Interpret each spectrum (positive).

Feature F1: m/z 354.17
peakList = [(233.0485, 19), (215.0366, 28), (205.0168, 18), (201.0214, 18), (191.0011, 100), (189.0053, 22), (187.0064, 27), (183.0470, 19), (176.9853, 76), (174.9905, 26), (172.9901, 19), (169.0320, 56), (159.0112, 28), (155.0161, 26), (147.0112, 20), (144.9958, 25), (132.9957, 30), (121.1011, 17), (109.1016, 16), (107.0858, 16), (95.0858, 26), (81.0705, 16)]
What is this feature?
By mass alone: 109.1016 C8H13+, 107.0858 C8H11+, 95.0858 C7H11+, 81.0705 C6H9+. Observed at 7.2 min.

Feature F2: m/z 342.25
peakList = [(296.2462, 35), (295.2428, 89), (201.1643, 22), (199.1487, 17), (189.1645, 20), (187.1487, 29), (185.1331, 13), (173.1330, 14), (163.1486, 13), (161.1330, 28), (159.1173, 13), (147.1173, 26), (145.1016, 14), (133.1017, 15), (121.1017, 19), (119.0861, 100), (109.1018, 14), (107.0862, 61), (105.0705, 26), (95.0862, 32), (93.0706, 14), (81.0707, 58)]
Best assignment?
Ion formula probably C23H33O2+. The selected precursor is its M+1 isotope peak. Confidence 0.75. Observed at 7.3 min.

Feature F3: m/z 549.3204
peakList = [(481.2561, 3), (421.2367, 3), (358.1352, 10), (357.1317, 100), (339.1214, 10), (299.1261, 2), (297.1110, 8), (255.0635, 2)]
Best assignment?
Unassigned. Observed at 7.4 min.

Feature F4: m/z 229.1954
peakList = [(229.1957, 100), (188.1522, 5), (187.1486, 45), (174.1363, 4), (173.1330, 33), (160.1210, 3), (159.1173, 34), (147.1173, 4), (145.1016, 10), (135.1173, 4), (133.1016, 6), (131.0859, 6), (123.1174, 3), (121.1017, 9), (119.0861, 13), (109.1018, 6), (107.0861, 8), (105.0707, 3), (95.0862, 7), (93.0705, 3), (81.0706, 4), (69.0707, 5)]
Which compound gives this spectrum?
By mass alone: 173.1330 C13H17+, 159.1173 C12H15+, 147.1173 C11H15+, 145.1016 C11H13+, 135.1173 C10H15+, 133.1016 C10H13+, 131.0859 C10H11+, 123.1174 C9H15+, 119.0861 C9H11+, 109.1018 C8H13+, 107.0861 C8H11+, 95.0862 C7H11+, 93.0705 C7H9+. Observed at 7.5 min.

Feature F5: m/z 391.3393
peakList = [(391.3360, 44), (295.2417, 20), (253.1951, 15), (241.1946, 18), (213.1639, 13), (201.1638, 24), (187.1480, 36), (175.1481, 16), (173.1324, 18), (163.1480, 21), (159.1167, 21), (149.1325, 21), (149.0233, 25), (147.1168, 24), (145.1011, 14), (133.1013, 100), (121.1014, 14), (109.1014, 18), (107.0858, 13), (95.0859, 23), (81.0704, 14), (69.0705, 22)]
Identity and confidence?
By mass alone: 173.1324 C13H17+, 163.1480 C12H19+, 159.1167 C12H15+, 149.1325 C11H17+, 147.1168 C11H15+, 145.1011 C11H13+, 133.1013 C10H13+, 109.1014 C8H13+, 107.0858 C8H11+, 95.0859 C7H11+, 81.0704 C6H9+, 69.0705 C5H9+. Observed at 7.5 min.

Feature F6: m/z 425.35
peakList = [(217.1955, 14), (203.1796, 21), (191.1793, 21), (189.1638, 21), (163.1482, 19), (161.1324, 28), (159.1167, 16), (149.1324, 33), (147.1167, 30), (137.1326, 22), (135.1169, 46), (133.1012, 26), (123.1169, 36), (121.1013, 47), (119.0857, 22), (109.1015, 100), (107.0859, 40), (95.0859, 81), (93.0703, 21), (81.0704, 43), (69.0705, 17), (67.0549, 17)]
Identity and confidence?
By mass alone: 163.1482 C12H19+, 161.1324 C12H17+, 159.1167 C12H15+, 149.1324 C11H17+, 147.1167 C11H15+, 137.1326 C10H17+, 135.1169 C10H15+, 133.1012 C10H13+, 123.1169 C9H15+, 119.0857 C9H11+, 109.1015 C8H13+, 107.0859 C8H11+, 95.0859 C7H11+, 93.0703 C7H9+, 81.0704 C6H9+, 69.0705 C5H9+, 67.0549 C5H7+. Observed at 7.5 min.

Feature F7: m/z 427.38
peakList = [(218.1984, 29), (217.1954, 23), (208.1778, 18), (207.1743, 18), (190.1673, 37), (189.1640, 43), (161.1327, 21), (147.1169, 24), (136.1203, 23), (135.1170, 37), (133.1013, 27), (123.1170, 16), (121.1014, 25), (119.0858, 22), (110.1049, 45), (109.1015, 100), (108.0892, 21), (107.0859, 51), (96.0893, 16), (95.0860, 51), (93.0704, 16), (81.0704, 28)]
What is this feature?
By mass alone: 161.1327 C12H17+, 147.1169 C11H15+, 135.1170 C10H15+, 133.1013 C10H13+, 123.1170 C9H15+, 119.0858 C9H11+, 109.1015 C8H13+, 107.0859 C8H11+, 95.0860 C7H11+, 93.0704 C7H9+, 81.0704 C6H9+. Observed at 7.7 min.

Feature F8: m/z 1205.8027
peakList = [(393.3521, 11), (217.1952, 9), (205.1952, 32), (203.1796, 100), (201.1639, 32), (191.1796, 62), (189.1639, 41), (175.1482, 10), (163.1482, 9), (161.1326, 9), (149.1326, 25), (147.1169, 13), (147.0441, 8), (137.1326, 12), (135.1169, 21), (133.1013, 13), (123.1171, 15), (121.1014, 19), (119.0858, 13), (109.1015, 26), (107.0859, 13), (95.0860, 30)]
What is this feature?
By mass alone: 163.1482 C12H19+, 161.1326 C12H17+, 149.1326 C11H17+, 147.1169 C11H15+, 137.1326 C10H17+, 135.1169 C10H15+, 133.1013 C10H13+, 123.1171 C9H15+, 119.0858 C9H11+, 109.1015 C8H13+, 107.0859 C8H11+, 95.0860 C7H11+. Observed at 7.7 min.

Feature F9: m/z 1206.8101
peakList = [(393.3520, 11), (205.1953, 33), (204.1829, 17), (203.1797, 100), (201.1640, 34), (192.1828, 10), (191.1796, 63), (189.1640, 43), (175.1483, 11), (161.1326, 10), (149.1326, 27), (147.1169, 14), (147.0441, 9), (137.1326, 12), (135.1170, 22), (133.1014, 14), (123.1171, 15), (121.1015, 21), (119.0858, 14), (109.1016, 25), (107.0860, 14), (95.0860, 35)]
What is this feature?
By mass alone: 161.1326 C12H17+, 149.1326 C11H17+, 147.1169 C11H15+, 137.1326 C10H17+, 135.1170 C10H15+, 133.1014 C10H13+, 123.1171 C9H15+, 119.0858 C9H11+, 109.1016 C8H13+, 107.0860 C8H11+, 95.0860 C7H11+. Observed at 7.7 min.

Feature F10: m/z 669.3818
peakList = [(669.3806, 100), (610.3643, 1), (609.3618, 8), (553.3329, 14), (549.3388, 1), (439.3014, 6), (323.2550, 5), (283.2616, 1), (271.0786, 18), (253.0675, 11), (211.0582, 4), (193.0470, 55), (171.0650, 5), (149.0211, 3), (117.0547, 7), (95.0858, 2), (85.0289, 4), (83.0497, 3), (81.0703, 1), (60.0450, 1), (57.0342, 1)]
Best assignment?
By mass alone: 117.0547 C5H9O3+, 85.0289 C4H5O2+, 83.0497 C5H7O+. Observed at 7.8 min.

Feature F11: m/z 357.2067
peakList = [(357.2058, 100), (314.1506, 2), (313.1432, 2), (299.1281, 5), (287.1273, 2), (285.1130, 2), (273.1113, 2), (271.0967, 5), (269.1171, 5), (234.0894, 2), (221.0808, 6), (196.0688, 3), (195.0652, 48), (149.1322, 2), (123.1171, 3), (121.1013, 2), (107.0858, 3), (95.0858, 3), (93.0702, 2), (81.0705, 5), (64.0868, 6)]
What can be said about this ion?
By mass alone: 123.1171 C9H15+, 107.0858 C8H11+, 95.0858 C7H11+, 81.0705 C6H9+. Observed at 7.9 min.

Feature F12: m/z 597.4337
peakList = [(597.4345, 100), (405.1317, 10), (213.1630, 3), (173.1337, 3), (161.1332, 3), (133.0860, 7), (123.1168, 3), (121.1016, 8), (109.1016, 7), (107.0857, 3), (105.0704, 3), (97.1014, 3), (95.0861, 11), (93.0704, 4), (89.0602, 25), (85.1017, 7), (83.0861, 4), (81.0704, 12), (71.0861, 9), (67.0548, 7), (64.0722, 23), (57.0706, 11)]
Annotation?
By mass alone: 161.1332 C12H17+, 133.0860 C6H13O3+, 123.1168 C9H15+, 109.1016 C8H13+, 107.0857 C8H11+, 105.0704 C8H9+, 97.1014 C7H13+, 95.0861 C7H11+, 93.0704 C7H9+, 89.0602 C4H9O2+, 85.1017 C6H13+, 83.0861 C6H11+, 81.0704 C6H9+, 71.0861 C5H11+, 67.0548 C5H7+. Often a marker: 133.0860 (polyethylene glycol unit), 89.0602 (polyethylene glycol unit); isomers are possible. Observed at 7.9 min.

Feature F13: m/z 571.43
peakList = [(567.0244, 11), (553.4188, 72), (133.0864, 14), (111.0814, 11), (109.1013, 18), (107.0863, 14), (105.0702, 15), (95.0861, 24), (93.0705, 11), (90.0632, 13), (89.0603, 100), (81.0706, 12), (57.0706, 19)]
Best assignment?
By mass alone: 133.0864 C6H13O3+, 109.1013 C8H13+, 107.0863 C8H11+, 105.0702 C8H9+, 95.0861 C7H11+, 93.0705 C7H9+, 89.0603 C4H9O2+, 81.0706 C6H9+. Often a marker: 89.0603 (polyethylene glycol unit); isomers are possible. Observed at 8.3 min.

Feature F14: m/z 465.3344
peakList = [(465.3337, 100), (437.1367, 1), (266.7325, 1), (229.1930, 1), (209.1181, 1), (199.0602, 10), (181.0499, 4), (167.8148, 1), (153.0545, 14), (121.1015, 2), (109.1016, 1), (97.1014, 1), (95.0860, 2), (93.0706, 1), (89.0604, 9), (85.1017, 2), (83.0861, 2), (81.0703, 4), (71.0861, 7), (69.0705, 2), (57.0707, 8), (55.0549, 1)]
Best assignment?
By mass alone: 153.0545 C8H9O3+, 109.1016 C8H13+, 97.1014 C7H13+, 95.0860 C7H11+, 93.0706 C7H9+, 89.0604 C4H9O2+, 85.1017 C6H13+, 83.0861 C6H11+, 81.0703 C6H9+, 71.0861 C5H11+, 69.0705 C5H9+, 55.0549 C4H7+. Often a marker: 89.0604 (polyethylene glycol unit); isomers are possible. Observed at 8.3 min.

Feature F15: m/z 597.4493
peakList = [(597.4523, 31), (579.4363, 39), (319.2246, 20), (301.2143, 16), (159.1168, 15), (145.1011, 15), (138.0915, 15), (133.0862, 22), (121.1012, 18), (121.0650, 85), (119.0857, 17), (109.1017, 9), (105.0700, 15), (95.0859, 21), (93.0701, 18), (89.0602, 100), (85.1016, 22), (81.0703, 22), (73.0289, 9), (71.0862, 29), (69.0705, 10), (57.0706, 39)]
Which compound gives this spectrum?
By mass alone: 159.1168 C12H15+, 145.1011 C11H13+, 138.0915 C8H12NO+, 133.0862 C6H13O3+, 121.0650 C8H9O+, 119.0857 C9H11+, 109.1017 C8H13+, 105.0700 C8H9+, 95.0859 C7H11+, 93.0701 C7H9+, 89.0602 C4H9O2+, 85.1016 C6H13+, 81.0703 C6H9+, 73.0289 C3H5O2+, 71.0862 C5H11+, 69.0705 C5H9+. Often a marker: 133.0862 (polyethylene glycol unit), 89.0602 (polyethylene glycol unit); isomers are possible. Observed at 8.4 min.

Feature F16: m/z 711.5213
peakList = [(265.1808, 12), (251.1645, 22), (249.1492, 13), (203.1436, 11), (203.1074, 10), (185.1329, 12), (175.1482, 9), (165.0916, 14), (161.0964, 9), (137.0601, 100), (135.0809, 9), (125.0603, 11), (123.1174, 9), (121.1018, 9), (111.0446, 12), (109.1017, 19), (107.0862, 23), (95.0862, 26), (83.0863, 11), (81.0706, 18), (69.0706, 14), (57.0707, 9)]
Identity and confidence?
By mass alone: 165.0916 C10H13O2+, 137.0601 C8H9O2+, 135.0809 C9H11O+, 125.0603 C7H9O2+, 123.1174 C9H15+, 111.0446 C6H7O2+, 109.1017 C8H13+, 107.0862 C8H11+, 95.0862 C7H11+. Observed at 8.5 min.

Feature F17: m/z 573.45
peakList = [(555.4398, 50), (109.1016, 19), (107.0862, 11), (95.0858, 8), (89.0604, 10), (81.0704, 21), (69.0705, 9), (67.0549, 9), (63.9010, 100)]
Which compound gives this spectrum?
By mass alone: 109.1016 C8H13+, 107.0862 C8H11+, 95.0858 C7H11+, 89.0604 C4H9O2+, 81.0704 C6H9+, 69.0705 C5H9+, 67.0549 C5H7+. Observed at 8.5 min.

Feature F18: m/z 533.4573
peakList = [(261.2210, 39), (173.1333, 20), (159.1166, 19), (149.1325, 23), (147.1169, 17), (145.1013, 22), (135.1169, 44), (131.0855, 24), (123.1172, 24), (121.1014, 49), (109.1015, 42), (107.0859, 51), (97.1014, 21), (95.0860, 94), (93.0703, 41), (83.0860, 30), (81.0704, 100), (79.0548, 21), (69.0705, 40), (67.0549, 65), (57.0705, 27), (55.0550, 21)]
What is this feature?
By mass alone: 173.1333 C13H17+, 159.1166 C12H15+, 149.1325 C11H17+, 147.1169 C11H15+, 145.1013 C11H13+, 135.1169 C10H15+, 131.0855 C10H11+, 123.1172 C9H15+, 109.1015 C8H13+, 107.0859 C8H11+, 97.1014 C7H13+, 95.0860 C7H11+, 93.0703 C7H9+, 83.0860 C6H11+, 81.0704 C6H9+, 79.0548 C6H7+, 69.0705 C5H9+, 67.0549 C5H7+, 57.0705 C4H9+. Observed at 8.5 min.

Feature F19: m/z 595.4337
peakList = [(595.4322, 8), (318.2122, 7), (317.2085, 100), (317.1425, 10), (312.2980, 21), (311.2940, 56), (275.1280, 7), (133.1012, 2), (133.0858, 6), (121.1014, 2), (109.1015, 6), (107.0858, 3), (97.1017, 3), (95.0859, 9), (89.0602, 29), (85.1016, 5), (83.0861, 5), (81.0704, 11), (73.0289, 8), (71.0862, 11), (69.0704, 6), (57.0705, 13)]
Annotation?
By mass alone: 133.0858 C6H13O3+, 109.1015 C8H13+, 95.0859 C7H11+, 89.0602 C4H9O2+, 85.1016 C6H13+, 83.0861 C6H11+, 81.0704 C6H9+, 73.0289 C3H5O2+, 71.0862 C5H11+, 69.0704 C5H9+, 57.0705 C4H9+. Often a marker: 89.0602 (polyethylene glycol unit); isomers are possible. Observed at 8.5 min.

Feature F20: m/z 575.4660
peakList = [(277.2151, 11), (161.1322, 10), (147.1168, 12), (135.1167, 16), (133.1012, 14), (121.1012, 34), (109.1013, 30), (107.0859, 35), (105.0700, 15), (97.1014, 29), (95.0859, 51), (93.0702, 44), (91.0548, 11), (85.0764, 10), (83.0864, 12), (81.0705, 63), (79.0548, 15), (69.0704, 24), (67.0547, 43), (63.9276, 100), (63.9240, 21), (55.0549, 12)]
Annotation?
By mass alone: 161.1322 C12H17+, 147.1168 C11H15+, 135.1167 C10H15+, 133.1012 C10H13+, 109.1013 C8H13+, 107.0859 C8H11+, 105.0700 C8H9+, 97.1014 C7H13+, 95.0859 C7H11+, 93.0702 C7H9+, 91.0548 C7H7+, 85.0764 C4H9N2+, 81.0705 C6H9+, 79.0548 C6H7+, 69.0704 C5H9+, 67.0547 C5H7+. Observed at 8.7 min.

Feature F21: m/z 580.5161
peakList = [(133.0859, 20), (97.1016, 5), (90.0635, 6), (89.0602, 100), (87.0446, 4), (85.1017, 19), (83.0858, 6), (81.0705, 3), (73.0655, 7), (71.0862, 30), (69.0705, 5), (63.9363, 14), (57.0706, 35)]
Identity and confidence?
By mass alone: 133.0859 C6H13O3+, 89.0602 C4H9O2+, 85.1017 C6H13+, 83.0858 C6H11+, 73.0655 C4H9O+, 71.0862 C5H11+. Often a marker: 133.0859 (polyethylene glycol unit), 89.0602 (polyethylene glycol unit); isomers are possible. Observed at 8.7 min.

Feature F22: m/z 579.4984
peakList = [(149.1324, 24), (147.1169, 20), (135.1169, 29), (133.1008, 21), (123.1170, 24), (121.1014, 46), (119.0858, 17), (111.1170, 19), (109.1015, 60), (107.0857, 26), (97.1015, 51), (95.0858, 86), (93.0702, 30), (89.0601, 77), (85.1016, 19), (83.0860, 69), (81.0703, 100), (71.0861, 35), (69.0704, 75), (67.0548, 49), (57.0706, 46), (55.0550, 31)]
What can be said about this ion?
By mass alone: 149.1324 C11H17+, 147.1169 C11H15+, 135.1169 C10H15+, 123.1170 C9H15+, 119.0858 C9H11+, 111.1170 C8H15+, 109.1015 C8H13+, 107.0857 C8H11+, 97.1015 C7H13+, 95.0858 C7H11+, 93.0702 C7H9+, 89.0601 C4H9O2+, 85.1016 C6H13+, 83.0860 C6H11+, 81.0703 C6H9+, 71.0861 C5H11+, 69.0704 C5H9+, 67.0548 C5H7+. Often a marker: 89.0601 (polyethylene glycol unit); isomers are possible. Observed at 8.7 min.

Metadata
Species: Euphorbiaceae
Acquired on: Q-Exactive Plus
Preparation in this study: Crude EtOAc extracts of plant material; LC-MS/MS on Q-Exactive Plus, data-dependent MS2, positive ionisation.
Setting: New Caledonia
Material: plant crude extract
Extract: ethyl acetate
Method: Q-Exactive Plus, ddMS2, positive mode
Dataset: New Caledonian Euphorbiaceae part2
